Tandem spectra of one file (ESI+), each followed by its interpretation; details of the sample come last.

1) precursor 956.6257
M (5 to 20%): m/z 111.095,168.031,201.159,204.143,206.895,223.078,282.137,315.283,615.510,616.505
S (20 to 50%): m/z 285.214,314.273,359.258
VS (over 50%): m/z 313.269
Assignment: Best ion formula, uncertain: C51H91NO13P+. RT 9.5 min.

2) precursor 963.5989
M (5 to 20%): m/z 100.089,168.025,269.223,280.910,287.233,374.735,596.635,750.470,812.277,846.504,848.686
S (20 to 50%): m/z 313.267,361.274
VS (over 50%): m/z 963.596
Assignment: Best ion formula, uncertain: C53H88O13P+. RT 10.0 min.

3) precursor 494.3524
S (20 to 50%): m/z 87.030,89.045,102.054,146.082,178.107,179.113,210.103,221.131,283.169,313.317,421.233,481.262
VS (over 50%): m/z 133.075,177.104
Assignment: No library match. No confident formula. Small ions: 102.054 C4H8NO2+. RT 8.2 min.

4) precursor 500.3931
M (5 to 20%): m/z 91.039 [C3H7O3+],98.975,99.974,162.102,197.022,211.190,218.131,237.144,289.247,291.236,311.266,349.107,438.395 [C27H52NO3+ (loss of CH2O3)]
VS (over 50%): m/z 236.144 [C17H18N+]
Assignment: Best ion formula, uncertain: C28H54NO6+. Estimated probability 0.80. RT 6.7 min.

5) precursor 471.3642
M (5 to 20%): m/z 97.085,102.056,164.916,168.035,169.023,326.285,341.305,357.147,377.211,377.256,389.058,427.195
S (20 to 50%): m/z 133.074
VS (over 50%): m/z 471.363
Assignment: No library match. No confident formula. Small ions: 169.023 C6H5N2O4+, 102.056 C4H8NO2+. RT 8.2 min.

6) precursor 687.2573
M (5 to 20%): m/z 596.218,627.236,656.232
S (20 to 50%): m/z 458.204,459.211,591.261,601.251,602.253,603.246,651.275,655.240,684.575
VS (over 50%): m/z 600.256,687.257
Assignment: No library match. No confident formula. Losses from the precursor: C2H4O2 to 627.236. RT 9.4 min.

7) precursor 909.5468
S (20 to 50%): m/z 163.106,197.072 [C12H9N2O+],214.129,256.810,283.046,395.242,632.257,640.733,642.772,666.503,764.453,779.593
VS (over 50%): m/z 631.252,909.548 [precursor]
Assignment: Best ion formula, uncertain: C55H74N4NaO6+. This ion alone may not settle the call. Estimated probability 0.64. RT 11.5 min.

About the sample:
Organism: Porites
Mass spectrometer: maXis
Study design: Coral (Porites) samples were collected to allow 3D visualization of the coral metabolome.
Sample metadata: material: coral tissue
Dataset: 3D Coral Metabolomics
